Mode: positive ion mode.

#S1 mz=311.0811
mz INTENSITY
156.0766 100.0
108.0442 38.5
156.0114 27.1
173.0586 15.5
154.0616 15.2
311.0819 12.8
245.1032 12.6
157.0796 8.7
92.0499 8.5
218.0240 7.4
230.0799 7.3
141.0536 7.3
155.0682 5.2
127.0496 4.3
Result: [M+H]+ of C12H14N4O4S, probably Sulfadimethoxine, COc1cc(NS(=O)(=O)c2ccc(N)cc2)nc(OC)n1. RT = 3.9 min.
Candidates for C12H14N4O4S [M+H]+, with the chance of each: Sulfadimethoxine, COc1cc(NS(=O)(=O)c2ccc(N)cc2)nc(OC)n1 (0.79); sulphamoprine, COc1cc(OC)nc(NS(=O)(=O)c2ccc(N)cc2)n1 (0.09); Sulfadoxine, COc1ncnc(NS(=O)(=O)c2ccc(N)cc2)c1OC (0.05); none of these (0.07)
Annotated peaks: 92.0499: C6H6N+ from *c1ccc(N)cc1; 108.0442: C6H6NO+; 127.0496: C5H7N2O2+ loss of C7H8N2O2S; 154.0616: C6H8N3O2+ from *Nc1cc(OC)nc(OC)n1; 156.0114: C6H6NO2S+ from *S(=O)(=O)c1ccc(N)cc1; 156.0766: C6H10N3O2+ from *Nc1cc(OC)nc(OC)n1; 245.1032: C12H13N4O2+ loss of H2O2S; 311.0819: C12H15N4O4S+ precursor

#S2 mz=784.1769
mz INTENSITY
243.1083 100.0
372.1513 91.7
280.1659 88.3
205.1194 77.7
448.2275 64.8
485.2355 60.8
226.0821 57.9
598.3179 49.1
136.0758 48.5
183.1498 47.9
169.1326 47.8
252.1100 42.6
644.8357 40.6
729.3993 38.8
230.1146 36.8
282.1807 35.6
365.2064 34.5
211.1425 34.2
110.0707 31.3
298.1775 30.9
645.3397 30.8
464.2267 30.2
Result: Low-mass fragments fit 136.0758 C8H10NO+, 110.0707 C5H8N3+. Often a marker: 136.0758 (tyrosine immonium), 110.0707 (histidine immonium); isomers are possible. RT = 4.0 min

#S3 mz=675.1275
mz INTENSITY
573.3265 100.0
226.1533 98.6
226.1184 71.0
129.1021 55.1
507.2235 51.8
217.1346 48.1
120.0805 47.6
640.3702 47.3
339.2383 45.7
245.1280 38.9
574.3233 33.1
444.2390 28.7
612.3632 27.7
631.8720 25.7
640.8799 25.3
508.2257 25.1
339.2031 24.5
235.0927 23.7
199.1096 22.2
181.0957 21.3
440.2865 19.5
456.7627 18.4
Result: Low-mass fragments fit 129.1021 C6H13N2O+, 120.0805 C8H10N+. Often a marker: 120.0805 (phenylalanine immonium); isomers are possible. RT = 4.1 min

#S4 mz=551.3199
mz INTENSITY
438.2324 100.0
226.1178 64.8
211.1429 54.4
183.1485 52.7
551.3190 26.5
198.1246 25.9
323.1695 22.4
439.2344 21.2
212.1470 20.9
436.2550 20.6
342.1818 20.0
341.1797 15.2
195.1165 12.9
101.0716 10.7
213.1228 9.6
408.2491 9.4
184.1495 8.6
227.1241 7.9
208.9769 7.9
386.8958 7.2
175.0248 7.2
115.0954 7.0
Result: C26H43N6O7+; most likely C26H42N6O7 as [M+H]+. No structure assigned. RT = 2.4 min.
Candidates for C26H42N6O7 [M+H]+, with the chance of each: CCC(C)C(N)C(=O)N1CCCC1C(=O)N1CCCC1C(=O)NC(CCC(N)=O)C(=O)N1CCCC1C(=O)O (in silico) (0.08); CC(C)CC(N)C(=O)N1CCCC1C(=O)N1CCCC1C(=O)NC(CCC(N)=O)C(=O)N1CCCC1C(=O)O (in silico) (0.04); none of these (0.88)
Annotated peaks: 101.0716: C4H9N2O+; 195.1165: C15H15+; 211.1429: C9H17N5O+•; 213.1228: C10H17N2O3+; 226.1178: C10H16N3O3+; 342.1818: C19H24N3O3+; 408.2491: C21H34N3O5+ loss of C5H9N3O2; 436.2550: C21H34N5O5+ loss of C5H9NO2; 551.3190: C26H43N6O7+ precursor

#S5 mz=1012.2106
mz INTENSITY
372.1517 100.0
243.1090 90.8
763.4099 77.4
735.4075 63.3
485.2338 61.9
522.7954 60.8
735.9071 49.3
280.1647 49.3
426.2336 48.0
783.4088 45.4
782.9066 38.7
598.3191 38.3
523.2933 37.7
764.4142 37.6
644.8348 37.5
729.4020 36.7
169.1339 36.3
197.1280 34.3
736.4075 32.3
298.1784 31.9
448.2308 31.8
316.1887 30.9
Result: Low-mass fragments fit 169.1339 C9H17N2O+. RT = 3.9 min

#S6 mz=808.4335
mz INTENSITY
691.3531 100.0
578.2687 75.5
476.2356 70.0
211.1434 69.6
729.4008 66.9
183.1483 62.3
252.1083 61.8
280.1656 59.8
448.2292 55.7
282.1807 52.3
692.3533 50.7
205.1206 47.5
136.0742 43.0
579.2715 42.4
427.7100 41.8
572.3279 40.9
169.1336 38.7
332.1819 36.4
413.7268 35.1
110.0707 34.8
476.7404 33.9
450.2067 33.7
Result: Low-mass fragments fit 169.1336 C9H17N2O+, 110.0707 C5H8N3+. Often a marker: 110.0707 (histidine immonium); isomers are possible. RT = 3.7 min

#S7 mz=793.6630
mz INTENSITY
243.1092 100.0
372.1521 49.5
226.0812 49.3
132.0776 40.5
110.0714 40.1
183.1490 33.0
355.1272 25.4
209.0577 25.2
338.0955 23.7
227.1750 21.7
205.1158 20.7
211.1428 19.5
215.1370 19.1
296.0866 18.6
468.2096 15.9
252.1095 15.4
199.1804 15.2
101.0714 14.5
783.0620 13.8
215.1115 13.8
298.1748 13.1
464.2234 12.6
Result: Low-mass fragments fit 110.0714 C5H8N3+, 101.0714 C4H9N2O+. Often a marker: 110.0714 (histidine immonium); isomers are possible. RT = 4.0 min

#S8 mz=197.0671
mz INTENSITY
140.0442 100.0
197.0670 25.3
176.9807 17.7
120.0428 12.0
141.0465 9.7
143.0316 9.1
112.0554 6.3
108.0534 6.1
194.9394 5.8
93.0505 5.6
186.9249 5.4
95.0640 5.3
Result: Composition C7H9N4O3+; not identified further. This scan alone may not settle the call. RT = 0.8 min

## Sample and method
Organism: Homo sapiens
Instrument: maXis
This injection: clinical group: healthy; extract: methanol-water (4:1); method: positive ESI, C18 RP-UPLC, maXis Impact, 5 uL injection; material: breast milk
